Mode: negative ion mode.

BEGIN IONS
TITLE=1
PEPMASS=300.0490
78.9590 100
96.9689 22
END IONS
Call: [M-H]- of C8H16NO9P; best candidate, uncertain: N-Acetyl-D-Glucosamine 6-Phosphate, CC(=O)NC1C(O)OC(COP(=O)(O)O)C(O)C1O. Class: Organooxygen compounds. Estimated probability 0.61. It comes off at 460 s.
Fragment ions: 78.9590 O3P- | 96.9689 H2O4P-
Possible structures for C8H16NO9P [M-H]- (probability): 0.61 N-Acetyl-D-Glucosamine 6-Phosphate, CC(=O)NC1C(O)OC(COP(=O)(O)O)C(O)C1O | 0.07 CC(=O)NC(C=O)C(O)C(O)C(O)COP(=O)(O)O | 0.32 something else

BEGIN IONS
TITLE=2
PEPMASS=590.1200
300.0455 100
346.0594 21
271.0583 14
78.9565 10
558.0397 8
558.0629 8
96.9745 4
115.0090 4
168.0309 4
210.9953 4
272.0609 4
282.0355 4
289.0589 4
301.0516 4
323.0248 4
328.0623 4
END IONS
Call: Candidate ion formulas, none certain: C23H28NO15S- (78% of fragment height). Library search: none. It comes off at 459 s.

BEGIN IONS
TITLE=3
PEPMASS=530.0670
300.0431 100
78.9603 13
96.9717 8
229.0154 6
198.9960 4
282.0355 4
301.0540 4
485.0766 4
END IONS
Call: Candidate ion formulas, none certain: C13H26NO17P2- (92% of fragment height). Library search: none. It comes off at 459 s.

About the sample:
Species: Homo sapiens
Acquired on: ABI Sciex 6600 TripleTOF
Genotype: circLARP2 knockout
Strain: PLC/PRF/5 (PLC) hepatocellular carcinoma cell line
Material: Cultured cells
Run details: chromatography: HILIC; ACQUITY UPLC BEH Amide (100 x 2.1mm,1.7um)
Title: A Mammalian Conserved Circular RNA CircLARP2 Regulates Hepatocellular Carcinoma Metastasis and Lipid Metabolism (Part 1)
